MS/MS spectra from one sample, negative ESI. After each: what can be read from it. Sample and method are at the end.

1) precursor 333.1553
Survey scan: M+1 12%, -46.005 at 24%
strong (>30%): 59.0139 [C2H3O2-] 87.0088 [C3H3O3-] 104.1386 113.0611 [C6H9O2-] 160.8816 333.1543 [C15H25O8- precursor]
Identity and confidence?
Best ion formula, uncertain: C15H25O8-. (p = 0.89). It comes off at 26.4 min. Collision energy 30.

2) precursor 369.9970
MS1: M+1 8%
strong (>30%): 59.0139 [C2H3O2-] 67.9121 125.9086 141.0177 305.7242
What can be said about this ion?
Tentatively Batabulin, COc1ccc(NS(=O)(=O)c2c(F)c(F)c(F)c(F)c2F)cc1F or a related isomer (C13H7F6NO3S, [M-H]-). (p = 0.64). It comes off at 26.4 min. Collision energy 30.
Candidates for C13H7F6NO3S [M-H]-, with the chance of each: Batabulin, COc1ccc(NS(=O)(=O)c2c(F)c(F)c(F)c(F)c2F)cc1F (32%) | not listed (68%)

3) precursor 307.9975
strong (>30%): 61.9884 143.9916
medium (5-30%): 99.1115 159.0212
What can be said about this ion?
Reads as salt cluster ion (C6H9NO9Na3-). (p = 0.95). It comes off at 26.4 min. Collision energy 30.

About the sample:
Instrument: Thermo Orbitrap ID-X Tribrid
Preparation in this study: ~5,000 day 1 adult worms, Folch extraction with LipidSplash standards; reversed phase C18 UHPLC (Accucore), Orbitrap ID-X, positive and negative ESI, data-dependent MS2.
Method: negative mode lipidomics, C18
Run type: pooled QC
Run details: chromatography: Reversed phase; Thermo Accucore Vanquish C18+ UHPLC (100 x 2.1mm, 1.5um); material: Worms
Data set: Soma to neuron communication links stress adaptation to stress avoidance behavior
